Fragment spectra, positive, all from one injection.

spec = Spectrum(id=1, parentMz=225.1231, peaks=[(84.0777,4.00),(95.0509,5.14,"C6H7O+"),(106.0451,5.52),(116.0722,12.19,"C5H10NO2+"),(120.0583,4.86),(127.0773,4.38),(129.0638,10.95,"C5H9N2O2+ loss of C6H8O"),(130.0575,7.05),(134.0180,6.38),(134.0962,8.38,"C9H12N+ loss of C2H5NO3"),(136.0669,4.00),(137.0395,4.95),(141.0694,3.91),(147.0381,4.86),(161.1082,9.24,"C10H13N2+ loss of CH2O2 + H2O"),(165.0470,6.57),(169.1239,4.95,"C10H17O2+ loss of CN2O"),(170.1340,5.33),(178.0736,4.76),(178.0932,4.95),(181.1232,9.33),(189.0946,10.67),(197.1266,50.59,"C10H17N2O2+ loss of CO"),(198.1362,4.57),(203.0888,5.14),(209.0662,4.28),(216.1414,4.10),(225.1211,100.00,"precursor")])
ID: Best ion formula, uncertain: C11H17N2O3+. A better scan would help confirm this. Retention 1.7 min.

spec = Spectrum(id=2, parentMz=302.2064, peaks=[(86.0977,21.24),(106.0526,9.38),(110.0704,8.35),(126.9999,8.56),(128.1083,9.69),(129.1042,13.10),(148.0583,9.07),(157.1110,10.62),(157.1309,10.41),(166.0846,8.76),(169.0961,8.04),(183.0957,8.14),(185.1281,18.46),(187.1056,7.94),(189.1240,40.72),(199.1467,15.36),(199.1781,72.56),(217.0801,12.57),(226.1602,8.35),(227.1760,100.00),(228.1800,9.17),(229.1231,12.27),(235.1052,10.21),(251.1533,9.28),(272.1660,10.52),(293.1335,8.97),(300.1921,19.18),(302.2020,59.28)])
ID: Formula candidates: C14H28N3O4+ (score 0.16, explains 64%). Losses from the precursor: C2H5NO2 to 227.1760. Small ions: 86.0977 C5H12N+. Possible markers: 86.0977 (leucine or isoleucine immonium). Retention 1.8 min.

spec = Spectrum(id=3, parentMz=456.2794, peaks=[(147.0746,5.42),(185.1663,5.09,"C10H21N2O+"),(215.1366,18.74),(227.1042,6.99),(230.1130,4.42,"C9H16N3O4+"),(244.1284,100.00,"C10H18N3O4+"),(245.1322,8.31),(266.1250,3.83),(305.1382,3.05),(340.1729,3.26),(436.2243,10.33),(456.2797,15.39,"precursor")])
ID: Ion C21H38N5O6+, likely [M+H]+ of C21H37N5O6; structure open. Retention 1.6 min.
Ranked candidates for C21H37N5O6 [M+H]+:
- CCC(C)C(N)C(=O)NC(C(=O)N1CCCC1C(=O)NC(CCC(N)=O)C(=O)O)C(C)C (in silico): 6%
- CC(C)CC(N)C(=O)NC(C(=O)N1CCCC1C(=O)NC(CCC(N)=O)C(=O)O)C(C)C (in silico): 4%
- none of these: 90%

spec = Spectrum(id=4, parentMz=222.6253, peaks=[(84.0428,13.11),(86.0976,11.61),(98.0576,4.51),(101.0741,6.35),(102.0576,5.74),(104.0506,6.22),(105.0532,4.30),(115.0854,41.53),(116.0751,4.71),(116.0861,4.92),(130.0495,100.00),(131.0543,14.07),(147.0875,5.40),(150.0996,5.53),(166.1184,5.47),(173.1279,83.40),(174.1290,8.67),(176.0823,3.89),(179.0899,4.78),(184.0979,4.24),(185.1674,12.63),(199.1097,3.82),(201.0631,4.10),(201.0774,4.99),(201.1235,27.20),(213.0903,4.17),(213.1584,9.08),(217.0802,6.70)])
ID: No annotation. Retention 1.6 min.

spec = Spectrum(id=5, parentMz=552.2300, peaks=[(136.0765,10.09,"C8H10NO+"),(187.0694,3.37),(203.1014,100.00,"C8H15N2O4+"),(204.1048,10.88),(244.1295,6.48,"C10H18N3O4+"),(350.1384,6.35,"C21H20NO4+"),(366.1641,5.95),(552.2276,17.87,"precursor")])
ID: [M+H]+ of C24H33N5O10; a weak lead is CC(NC(=O)C(N)CC(=O)O)C(=O)NC(Cc1ccc(O)cc1)C(=O)N1CCCC1C(=O)NC(CO)C(=O)O or something close to it. Likely class: Polypeptides. Retention 1.6 min.
Ranked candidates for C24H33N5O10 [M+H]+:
- CC(NC(=O)C(N)CC(=O)O)C(=O)NC(Cc1ccc(O)cc1)C(=O)N1CCCC1C(=O)NC(CO)C(=O)O: 52%
- none of these: 48%

spec = Spectrum(id=6, parentMz=242.1483, peaks=[(86.1003,3.78),(197.1254,49.32),(198.1322,7.01),(215.1399,3.14),(225.1222,100.00,"C11H17N2O3+ loss of NH3"),(226.1213,9.59),(242.1478,39.28,"precursor")])
ID: Ion C11H20N3O3+, likely [M+H]+ of C11H19N3O3; structure open. A better scan would help confirm this. Retention 1.6 min.

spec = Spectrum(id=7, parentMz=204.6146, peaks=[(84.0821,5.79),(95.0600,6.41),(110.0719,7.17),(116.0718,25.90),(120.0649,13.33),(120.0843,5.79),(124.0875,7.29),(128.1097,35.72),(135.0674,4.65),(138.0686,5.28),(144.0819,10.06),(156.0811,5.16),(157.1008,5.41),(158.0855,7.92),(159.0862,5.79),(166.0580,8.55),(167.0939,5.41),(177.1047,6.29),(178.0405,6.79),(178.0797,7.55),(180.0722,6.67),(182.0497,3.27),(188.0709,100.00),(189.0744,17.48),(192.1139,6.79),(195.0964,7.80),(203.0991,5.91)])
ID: Unassigned. Retention 1.8 min.

spec = Spectrum(id=8, parentMz=203.0838, peaks=[(99.0508,4.54),(102.0613,4.22),(110.0703,4.71),(116.0699,6.90,"C5H10NO2+ loss of C3H5NS"),(123.9814,6.17),(128.0967,4.87),(138.0624,5.03),(155.0595,7.55),(155.0820,100.00,"C7H11N2O2+ loss of CH4S"),(156.0853,6.25),(170.0588,6.33),(175.0766,3.57),(187.1317,3.73),(188.0712,15.10)])
ID: Ion C8H15N2O2S+, likely [M+H]+ of C8H14N2O2S; structure open. A better scan would help confirm this. Retention 1.6 min.

spec = Spectrum(id=9, parentMz=389.1845, peaks=[(116.0695,48.56,"C5H10NO2+"),(127.0907,12.49),(163.0715,8.17,"C5H11N2O4+"),(175.0912,46.61,"C7H15N2OS+"),(187.1084,100.00,"C8H15N2O3+"),(187.1442,6.79,"C9H19N2O2+"),(188.1092,7.78),(203.0829,42.02),(211.1333,4.71,"C12H19O3+"),(215.1010,4.71,"C9H15N2O4+"),(215.1377,11.33,"C10H19N2O3+"),(219.1367,5.10,"C14H19O2+"),(227.0874,5.66),(227.1732,9.86,"C12H23N2O2+"),(229.1481,11.37,"C10H21N4S+"),(230.1400,15.05,"C11H20NO4+"),(244.1300,14.78),(245.1345,6.62),(267.1228,5.19),(272.1577,8.73,"C12H22N3O4+"),(274.1203,63.43),(275.1228,10.59),(284.1681,6.35,"C15H26NO2S+"),(307.1612,5.15),(355.1820,9.12),(373.2029,11.33),(387.2172,21.18),(389.1850,36.50,"precursor")])
ID: Ion C16H29N4O5S+, likely [M+H]+ of C16H28N4O5S; structure open. Retention 1.7 min.
Ranked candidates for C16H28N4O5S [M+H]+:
- CSCCC(NC(=O)C(C)N)C(=O)NC(C)C(=O)N1CCCC1C(=O)O (in silico): 8%
- CSCCC(N)C(=O)NC(C)C(=O)NC(C)C(=O)N1CCCC1C(=O)O (in silico): 3%
- none of these: 89%

spec = Spectrum(id=10, parentMz=322.1747, peaks=[(86.0965,9.61,"C5H12N+"),(99.0885,4.19),(110.0645,5.11),(120.0851,49.24),(121.0748,8.03,"C7H9N2+"),(159.0830,6.57),(163.0860,3.95),(167.0802,4.01,"C8H11N2O2+"),(174.0542,9.24,"C10H8NO2+"),(185.1038,4.01),(187.0671,4.50),(195.1104,5.53,"C10H15N2O2+"),(219.1483,58.54,"C13H19N2O+"),(220.1461,17.63),(221.0814,3.95),(223.1080,57.03,"C11H15N2O3+ loss of C5H9NO"),(224.0605,4.68),(224.1135,11.25),(225.1106,4.62),(231.1245,9.91),(237.1081,4.38),(241.1347,3.95),(242.1499,4.44,"C11H20N3O3+ loss of C5H4O"),(247.1435,100.00,"C14H19N2O2+ loss of C2H5NO2"),(248.1455,12.22),(261.1753,4.01),(310.2061,5.17),(322.1761,49.37,"precursor")])
ID: Ion C16H24N3O4+, likely [M+H]+ of C16H23N3O4; structure open. Retention 1.7 min.
Ranked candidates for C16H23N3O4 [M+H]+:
- Val-Phe-Gly, CC(C)C(N)C(=O)NC(Cc1ccccc1)C(=O)NCC(=O)O: 17%
- Phe-Val-Gly, CC(C)C(NC(=O)C(N)Cc1ccccc1)C(=O)NCC(=O)O: 14%
- CCCC(N)C(=O)NC(Cc1ccccc1)C(=O)NCC(=O)O (in silico): 5%
- none of these: 64%

spec = Spectrum(id=11, parentMz=276.1335, peaks=[(120.0805,24.01,"C8H10N+"),(231.1146,32.71,"C13H15N2O2+ loss of CH3NO"),(232.1143,5.48),(259.0587,3.13),(259.1071,100.00,"C14H15N2O3+ loss of NH3"),(260.1110,9.93),(276.1349,29.47,"precursor")])
ID: [M+H]+ of C14H17N3O3; a weak lead is Cyclo(S-Phe-S-Gln), NC(=O)CCC1NC(=O)C(Cc2ccccc2)NC1=O or something close to it. Likely class: Carboxylic acids and derivatives. Retention 1.7 min.
Ranked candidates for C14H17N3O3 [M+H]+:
- Cyclo(S-Phe-S-Gln), NC(=O)CCC1NC(=O)C(Cc2ccccc2)NC1=O: 63%
- none of these: 37%

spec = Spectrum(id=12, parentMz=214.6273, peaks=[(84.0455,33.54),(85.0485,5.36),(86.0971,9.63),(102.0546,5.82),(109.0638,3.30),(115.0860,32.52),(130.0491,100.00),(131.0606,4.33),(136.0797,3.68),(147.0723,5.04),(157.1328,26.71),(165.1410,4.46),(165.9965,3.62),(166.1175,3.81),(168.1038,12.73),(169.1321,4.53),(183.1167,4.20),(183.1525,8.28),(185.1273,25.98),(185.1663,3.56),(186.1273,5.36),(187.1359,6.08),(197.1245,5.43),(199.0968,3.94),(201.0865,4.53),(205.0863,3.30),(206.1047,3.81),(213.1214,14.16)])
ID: Unassigned. Retention 1.6 min.

spec = Spectrum(id=13, parentMz=411.2582, peaks=[(147.0742,3.88),(213.1229,100.00,"C10H17N2O3+"),(214.1274,11.24),(227.1041,3.16),(244.1280,91.99,"C10H18N3O4+"),(411.2577,8.29,"precursor")])
ID: Likely CC(C)C(N)C(=O)NC(C(=O)N1CCCC1C(=O)N1CCCC1C(=O)O)C(C)C or a close isomer (C20H34N4O5, [M+H]+). Likely class: Polypeptides. Retention 1.7 min.
Ranked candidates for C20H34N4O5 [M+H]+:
- CC(C)C(N)C(=O)NC(C(=O)N1CCCC1C(=O)N1CCCC1C(=O)O)C(C)C: 74%
- none of these: 26%

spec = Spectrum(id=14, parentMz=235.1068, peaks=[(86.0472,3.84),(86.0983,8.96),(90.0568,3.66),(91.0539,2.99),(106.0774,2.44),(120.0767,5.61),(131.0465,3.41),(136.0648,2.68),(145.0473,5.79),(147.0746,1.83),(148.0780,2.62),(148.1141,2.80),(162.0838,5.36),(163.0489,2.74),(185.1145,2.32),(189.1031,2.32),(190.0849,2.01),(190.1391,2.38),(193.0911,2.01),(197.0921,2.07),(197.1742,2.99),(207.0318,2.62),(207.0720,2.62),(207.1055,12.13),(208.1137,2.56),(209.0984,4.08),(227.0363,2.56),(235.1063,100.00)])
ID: Best ion formula, uncertain: C12H15N2O3+. A better scan would help confirm this. Retention 1.6 min.

spec = Spectrum(id=15, parentMz=441.2324, peaks=[(116.0729,3.45),(147.0743,4.51,"C5H11N2O3+"),(169.1327,37.33,"C9H17N2O+"),(170.1375,4.26),(173.1280,13.49,"C8H17N2O2+"),(181.0994,3.22),(185.1643,4.13,"C10H21N2O+"),(197.0927,3.39),(197.1268,27.03,"C10H17N2O2+"),(201.1191,3.92),(213.0844,6.73),(213.1187,9.63,"C5H17N4O5+"),(215.1383,3.30),(227.1019,25.68,"C10H15N2O4+"),(228.1078,4.34),(229.1166,3.76),(230.1122,78.86,"C9H16N3O4+"),(231.1042,9.33),(244.1279,100.00,"C10H18N3O4+"),(245.1123,8.62,"C10H17N2O5+"),(298.1758,3.86),(326.1667,19.91,"C15H24N3O5+"),(329.1732,5.54),(441.2336,88.72,"precursor")])
ID: Ion C20H33N4O7+, likely [M+H]+ of C20H32N4O7; structure open. Retention 1.6 min.
Ranked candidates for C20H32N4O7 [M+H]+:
- CC(C)C(NC(=O)C1CCCN1)C(=O)NC(CCC(=O)O)C(=O)N1CCCC1C(=O)O (in silico): 11%
- none of these: 89%

spec = Spectrum(id=16, parentMz=229.1534, peaks=[(84.0475,4.28),(86.0766,2.98),(86.0963,7.20,"C5H12N+"),(110.0599,2.36,"C6H8NO+"),(113.0316,3.15),(116.0718,48.71,"C5H10NO2+"),(117.0735,2.59),(123.0899,2.47,"C7H11N2+"),(130.1098,3.71),(141.0865,3.60),(141.1003,7.26,"C7H13N2O+ loss of C4H8O2"),(147.0727,2.76),(147.1131,3.09,"C6H15N2O2+ loss of C5H6O"),(158.1169,3.26,"C8H16NO2+ loss of C3H5NO"),(160.0791,2.93),(169.0954,7.99,"C8H13N2O2+ loss of C3H8O"),(172.0608,3.04),(178.0643,4.95),(183.1492,2.25,"C10H19N2O+ loss of CH2O2"),(184.1106,2.98),(185.1617,2.64),(201.1112,4.10),(211.1087,27.91),(212.0075,3.15),(212.0697,2.81),(212.1060,3.38),(213.0817,2.59),(229.1548,100.00,"precursor")])
ID: Best ion formula, uncertain: C11H21N2O3+. Retention 1.6 min.

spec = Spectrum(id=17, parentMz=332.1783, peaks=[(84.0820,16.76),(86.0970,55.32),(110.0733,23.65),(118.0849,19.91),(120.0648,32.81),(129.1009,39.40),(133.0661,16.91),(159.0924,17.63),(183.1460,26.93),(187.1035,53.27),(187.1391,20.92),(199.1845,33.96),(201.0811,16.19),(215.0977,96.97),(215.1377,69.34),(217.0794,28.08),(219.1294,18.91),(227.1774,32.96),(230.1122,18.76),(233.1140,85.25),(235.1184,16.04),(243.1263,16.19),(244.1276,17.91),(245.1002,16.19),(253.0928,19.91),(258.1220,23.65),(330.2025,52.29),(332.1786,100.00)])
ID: Losses from the precursor: C8H13NO5 to 129.1009. Small ions: 120.0648 C4H10NO3+, 118.0849 C5H12NO2+, 86.0970 C5H12N+, 84.0820 C5H10N+. Possible markers: 86.0970 (leucine or isoleucine immonium), 84.0820 (lysine or pipecolate immonium). Retention 1.7 min.

spec = Spectrum(id=18, parentMz=261.1429, peaks=[(84.0814,14.01,"C5H10N+"),(86.0975,35.79,"C5H12N+"),(102.0566,10.08,"C4H8NO2+"),(110.0716,12.77),(120.0792,8.83,"C8H10N+"),(130.0470,8.73),(130.0818,9.69),(132.1004,26.49,"C6H14NO2+"),(147.1153,15.16),(157.1339,100.00,"C8H17N2O+"),(167.0807,10.36,"C8H11N2O2+ loss of C3H10O3"),(171.1276,7.78),(175.0877,14.21,"C10H11N2O+ loss of CH10O4"),(185.1277,74.07,"C9H17N2O2+ loss of C2H4O3"),(188.0707,50.39),(189.0747,8.73),(195.0719,11.42),(198.1121,9.12,"C10H16NO3+ loss of CH5NO2"),(203.0748,21.69),(205.0962,18.71),(226.1565,9.41),(233.1260,8.73),(243.1179,14.39),(243.1409,8.25),(244.1154,15.55,"C11H18NO5+ loss of NH3"),(244.1647,61.62),(245.0894,73.24),(261.1448,73.78,"precursor")])
ID: Ion C11H21N2O5+, likely [M+H]+ of C11H20N2O5; structure open. A better scan would help confirm this. Retention 1.6 min.

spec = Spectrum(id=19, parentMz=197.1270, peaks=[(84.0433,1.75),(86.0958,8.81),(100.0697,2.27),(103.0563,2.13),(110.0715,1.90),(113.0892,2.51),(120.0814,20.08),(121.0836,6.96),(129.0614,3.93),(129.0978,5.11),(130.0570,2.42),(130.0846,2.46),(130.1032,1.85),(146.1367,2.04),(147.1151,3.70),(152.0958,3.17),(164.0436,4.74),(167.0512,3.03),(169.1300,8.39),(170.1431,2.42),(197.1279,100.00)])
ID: The ion is C10H17N2O2+. A better scan would help confirm this. Retention 1.6 min.

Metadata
Source: Staphylococcus cohnii
MS platform: maXis
Medium: Tryptic Soy Broth
Setting: healthy human skin isolate
Extract: methanol
Material: bacterial culture supernatant extract
Data set: Staphylococcus healthy skin isolates
